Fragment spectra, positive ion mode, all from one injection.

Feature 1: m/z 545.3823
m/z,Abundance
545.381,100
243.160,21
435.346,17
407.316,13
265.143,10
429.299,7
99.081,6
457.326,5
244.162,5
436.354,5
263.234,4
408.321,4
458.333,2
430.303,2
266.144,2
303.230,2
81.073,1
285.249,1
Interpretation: Ion formula probably C31H54NaO6+. tR 10.5 min.
Assigned peaks: 99.081: C6H11O+ | 243.160: C13H23O4+ | 263.234: C16H32NaO+ | 265.143: C15H21O4+ | 303.230: C18H32NaO2+ | 407.316: C25H43O4+ | 429.299: C25H42NaO4+ | 545.381: precursor

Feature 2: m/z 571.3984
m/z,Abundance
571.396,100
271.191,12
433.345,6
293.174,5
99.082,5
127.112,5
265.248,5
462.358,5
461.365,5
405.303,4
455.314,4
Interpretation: Ion formula probably C33H56NaO6+. tR 10.6 min.
Assigned peaks: 127.112: C8H15O+ | 271.191: C15H27O4+ | 293.174: C17H25O4+ | 433.345: C29H46NaO+ | 455.314: C27H44NaO4+ | 571.396: precursor

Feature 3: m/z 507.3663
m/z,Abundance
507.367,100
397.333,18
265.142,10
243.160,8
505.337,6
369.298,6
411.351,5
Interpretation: Ion formula probably C28H52NaO6+. tR 10.6 min.
Assigned peaks: 243.160: C13H23O4+ | 265.142: C13H22NaO4+ | 369.298: C20H42NaO4+ | 397.333: C24H45O4+ | 507.367: precursor

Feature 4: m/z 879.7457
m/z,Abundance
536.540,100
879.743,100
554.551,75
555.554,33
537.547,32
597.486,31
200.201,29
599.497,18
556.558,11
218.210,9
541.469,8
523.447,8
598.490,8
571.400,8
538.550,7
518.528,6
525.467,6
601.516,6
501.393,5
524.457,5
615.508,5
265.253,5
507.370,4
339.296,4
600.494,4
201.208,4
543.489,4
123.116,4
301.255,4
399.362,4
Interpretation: Ion formula probably C57H99O6+. tR 10.6 min.

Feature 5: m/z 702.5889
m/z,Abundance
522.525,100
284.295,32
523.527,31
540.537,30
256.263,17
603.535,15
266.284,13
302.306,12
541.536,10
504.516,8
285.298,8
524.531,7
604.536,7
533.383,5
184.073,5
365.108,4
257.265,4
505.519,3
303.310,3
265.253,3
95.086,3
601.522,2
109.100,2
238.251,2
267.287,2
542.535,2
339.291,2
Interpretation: Tentatively the lipid HexCer 34:0;O2 (C40H79NO8, [M+H]+). Estimated probability 0.63. tR 10.6 min.
Assigned peaks: 256.263: C16H34NO+ | 266.284: C18H36N+ | 284.295: C18H38NO+ | 302.306: C18H40NO2+ | 504.516: C34H66NO+ | 522.525: C34H68NO2+ | 540.537: C34H70NO3+ | 541.536: C38H69O+ | 603.535: C39H71O4+ (loss of CH9NO4)

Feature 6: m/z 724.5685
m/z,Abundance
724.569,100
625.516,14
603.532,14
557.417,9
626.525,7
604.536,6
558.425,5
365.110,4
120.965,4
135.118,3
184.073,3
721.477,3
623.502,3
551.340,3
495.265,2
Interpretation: Tentatively the lipid HexCer 34:0;O2 (C40H79NO8, [M+Na]+). Another ion of the same compound would help confirm this. Estimated probability 0.57. tR 10.6 min.
Assigned peaks: 603.532: C37H72NaO4+ | 724.569: precursor

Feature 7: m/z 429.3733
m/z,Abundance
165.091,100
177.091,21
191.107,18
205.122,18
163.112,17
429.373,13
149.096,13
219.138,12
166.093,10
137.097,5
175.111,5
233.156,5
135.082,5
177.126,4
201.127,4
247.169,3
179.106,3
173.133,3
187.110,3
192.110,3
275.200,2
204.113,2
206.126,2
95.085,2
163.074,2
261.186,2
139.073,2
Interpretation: C29H49O2+; most likely C29H48O2 as [M+H]+. No structure assigned. Likely class: Prenol lipids. Estimated probability 0.73. tR 10.7 min.
Assigned peaks: 135.082: C9H11O+ | 137.097: C9H13O+ | 149.096: C10H13O+ | 163.112: C11H15O+ | 165.091: C10H13O2+ | 175.111: C12H15O+ | 177.091: C11H13O2+ | 191.107: C12H15O2+ | 205.122: C13H17O2+ | 219.138: C14H19O2+ | 429.373: precursor
Chance of each structure for C29H48O2 [M+H]+: 0.30 C=C(C)CCCC(C)CCCC(C)CCCC1(C)CCc2c(C)c(O)c(C)c(C)c2O1 | 0.03 C=C(C)C(CCC(C)CCCC(C)C)CCC1(C)CCc2c(C)c(O)c(C)c(C)c2O1 | 0.67 something else

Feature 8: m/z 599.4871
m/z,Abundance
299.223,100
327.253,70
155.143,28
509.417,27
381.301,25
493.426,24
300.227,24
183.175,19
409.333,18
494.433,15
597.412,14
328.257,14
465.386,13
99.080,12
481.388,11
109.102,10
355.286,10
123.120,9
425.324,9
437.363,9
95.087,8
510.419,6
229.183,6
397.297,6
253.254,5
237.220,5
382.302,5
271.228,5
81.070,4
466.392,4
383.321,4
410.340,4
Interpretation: Ion formula probably C35H67O7+. Estimated probability 0.54. tR 10.7 min.
Assigned peaks: 81.070: C6H9+ | 99.080: C6H11O+ | 109.102: C8H13+ | 155.143: C10H19O+ | 183.175: C12H23O+ | 253.254: C17H33O+ | 271.228: C16H31O3+ | 299.223: C17H31O4+ | 327.253: C19H35O4+ | 381.301: C23H41O4+ | 397.297: C23H41O5+ | 409.333: C25H45O4+ | 437.363: C27H49O4+ | 481.388: C29H53O5+ | 493.426: C31H57O4+

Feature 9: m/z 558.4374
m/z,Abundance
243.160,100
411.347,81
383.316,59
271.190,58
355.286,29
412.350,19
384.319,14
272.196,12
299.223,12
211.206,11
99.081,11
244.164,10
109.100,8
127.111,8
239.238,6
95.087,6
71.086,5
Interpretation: Ion formula probably C31H60NO7+. tR 10.8 min.
Assigned peaks: 71.086: C5H11+ | 99.081: C6H11O+ | 211.206: C14H27O+ | 239.238: C16H31O+ | 243.160: C13H23O4+ | 271.190: C15H27O4+ | 299.223: C17H31O4+ | 383.316: C23H43O4+ | 411.347: C25H47O4+

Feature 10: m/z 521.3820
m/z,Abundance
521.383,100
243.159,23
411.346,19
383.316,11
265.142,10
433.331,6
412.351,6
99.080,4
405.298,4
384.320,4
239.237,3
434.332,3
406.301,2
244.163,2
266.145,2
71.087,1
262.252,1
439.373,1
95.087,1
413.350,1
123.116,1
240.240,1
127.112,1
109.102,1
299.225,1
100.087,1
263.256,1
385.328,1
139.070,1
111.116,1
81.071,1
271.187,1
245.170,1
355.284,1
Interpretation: Ion formula probably C29H54NaO6+. tR 10.8 min.
Assigned peaks: 99.080: C6H11O+ | 123.116: C9H15+ | 239.237: C16H31O+ | 243.159: C13H23O4+ | 265.142: C13H22NaO4+ | 383.316: C23H43O4+ | 405.298: C23H42NaO4+ | 521.383: precursor

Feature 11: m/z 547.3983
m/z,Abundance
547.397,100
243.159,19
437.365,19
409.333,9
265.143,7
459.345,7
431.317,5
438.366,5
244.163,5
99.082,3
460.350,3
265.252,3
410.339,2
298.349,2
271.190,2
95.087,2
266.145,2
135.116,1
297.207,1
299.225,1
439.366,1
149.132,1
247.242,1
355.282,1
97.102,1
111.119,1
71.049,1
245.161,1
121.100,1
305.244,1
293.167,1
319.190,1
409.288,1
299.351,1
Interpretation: Ion formula probably C31H56NaO6+. tR 10.9 min.
Assigned peaks: 71.049: C4H7O+ | 97.102: C7H13+ | 135.116: C10H15+ | 149.132: C11H17+ | 243.159: C13H23O4+ | 247.242: C18H31+ | 265.143: C15H21O4+ | 271.190: C15H27O4+ | 297.207: C17H29O4+ | 355.282: C19H40NaO4+ | 409.333: C25H45O4+ | 437.365: C27H49O4+ | 459.345: C27H48NaO4+ (loss of C4H8O2) | 547.397: precursor

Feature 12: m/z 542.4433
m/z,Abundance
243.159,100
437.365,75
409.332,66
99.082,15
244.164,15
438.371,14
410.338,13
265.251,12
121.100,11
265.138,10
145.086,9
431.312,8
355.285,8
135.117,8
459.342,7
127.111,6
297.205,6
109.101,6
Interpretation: Ion formula probably C31H60NO6+. tR 10.9 min.
Assigned peaks: 109.101: C8H13+ | 135.117: C10H15+ | 145.086: C7H13O3+ | 243.159: C13H23O4+ | 355.285: C21H39O4+ | 409.332: C25H45O4+ | 437.365: C27H49O4+

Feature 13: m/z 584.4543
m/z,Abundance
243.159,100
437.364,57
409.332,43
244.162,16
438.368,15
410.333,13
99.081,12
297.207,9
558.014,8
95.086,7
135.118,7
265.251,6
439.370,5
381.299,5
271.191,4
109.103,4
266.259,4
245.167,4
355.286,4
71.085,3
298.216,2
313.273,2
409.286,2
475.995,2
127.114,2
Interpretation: Small ions: 99.081 C6H11O+, 95.086 C7H11+. No confident formula. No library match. tR 10.9 min.

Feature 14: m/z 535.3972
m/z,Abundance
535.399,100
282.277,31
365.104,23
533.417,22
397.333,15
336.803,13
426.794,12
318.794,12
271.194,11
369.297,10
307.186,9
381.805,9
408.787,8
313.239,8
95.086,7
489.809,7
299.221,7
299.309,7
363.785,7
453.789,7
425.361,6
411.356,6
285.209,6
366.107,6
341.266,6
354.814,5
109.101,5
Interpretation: Composition C30H56NaO6+; not identified further. This scan alone may not settle the call. Much of the strong signal is not assigned to this ion. tR 11.0 min.

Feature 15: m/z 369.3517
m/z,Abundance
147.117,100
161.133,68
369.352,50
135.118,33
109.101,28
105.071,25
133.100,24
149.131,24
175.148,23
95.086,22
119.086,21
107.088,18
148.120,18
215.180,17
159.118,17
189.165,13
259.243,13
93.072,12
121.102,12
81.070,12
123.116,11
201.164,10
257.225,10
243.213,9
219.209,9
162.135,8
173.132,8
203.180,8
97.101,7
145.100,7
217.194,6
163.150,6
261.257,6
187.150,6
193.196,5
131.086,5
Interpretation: Tentatively 5-beta-cholestan-3-beta,6-beta-diol, CC(C)CCCC(C)C1CCC2C3CC(O)C4CC(O)CCC4(C)C3CCC12C or a related isomer (C27H48O2, [M+H-2H2O]+). Likely class: Steroids and steroid derivatives. Estimated probability 0.62. tR 11.0 min.
Assigned peaks: 81.070: C6H9+ | 95.086: C7H11+ | 97.101: C7H13+ | 105.071: C8H9+ | 109.101: C8H13+ | 119.086: C9H11+ | 121.102: C9H13+ | 123.116: C9H15+ | 131.086: C10H11+ | 135.118: C10H15+ | 147.117: C11H15+ | 161.133: C12H17+ | 175.148: C13H19+ | 189.165: C14H21+ | 193.196: C14H25+ | 201.164: C15H21+ | 203.180: C15H23+ | 215.180: C16H23+ | 259.243: C19H31+ | 261.257: C19H33+ | 369.352: precursor
Chance of each structure: 0.14 Cholestan-3-One, CC(C)CCCC(C)C1CCC2C3CCC4CC(=O)CCC4(C)C3CCC12C as [M+H-H2O]+ | 0.05 5-beta-cholestan-3-beta,6-beta-diol, CC(C)CCCC(C)C1CCC2C3CC(O)C4CC(O)CCC4(C)C3CCC12C as [M+H-2H2O]+ | 0.05 CC(C)CCCC(C)C1CCC2C3CCC4CC(O)CC(O)C4(C)C3CCC12C as [M+H-2H2O]+ | 0.03 5alpha-Hydroxycholesterol, CC(C)CCCC(C)C1CCC2C3CCC4(O)CC(O)CCC4(C)C3CCC12C as [M+H-2H2O]+ | 0.03 5beta-cholestane-3alpha,7alpha-diol, CC(C)CCCC(C)C1CCC2C3C(O)CC4CC(O)CCC4(C)C3CCC12C as [M+H-2H2O]+ | 0.70 something else

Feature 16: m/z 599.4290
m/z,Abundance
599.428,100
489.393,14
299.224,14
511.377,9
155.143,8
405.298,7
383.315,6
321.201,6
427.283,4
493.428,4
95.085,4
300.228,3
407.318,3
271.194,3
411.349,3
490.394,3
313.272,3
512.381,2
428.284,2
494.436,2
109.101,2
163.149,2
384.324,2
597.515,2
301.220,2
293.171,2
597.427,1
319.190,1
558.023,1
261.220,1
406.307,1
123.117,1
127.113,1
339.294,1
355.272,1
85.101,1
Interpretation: Ion formula probably C35H60NaO6+. tR 11.0 min.
Assigned peaks: 85.101: C6H13+ | 95.085: C7H11+ | 109.101: C8H13+ | 123.117: C9H15+ | 155.143: C10H19O+ | 163.149: C12H19+ | 261.220: C16H30NaO+ | 319.190: C19H27O4+ | 383.315: C21H44NaO4+ | 405.298: C23H42NaO4+ | 407.318: C25H43O4+ | 427.283: C25H40NaO4+ | 489.393: C29H54NaO4+ | 511.377: C31H52NaO4+ (loss of C4H8O2) | 599.428: precursor

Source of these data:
Source given for the study: food metagenome
Acquired on: maXis
Preparation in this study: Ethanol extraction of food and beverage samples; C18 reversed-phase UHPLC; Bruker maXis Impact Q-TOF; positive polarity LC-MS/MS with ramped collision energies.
Material: food and beverage
Method: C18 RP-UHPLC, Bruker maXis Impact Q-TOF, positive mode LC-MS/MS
Extract: ethanol
Dataset: Global Foodomics dataset 3500
Keywords: food
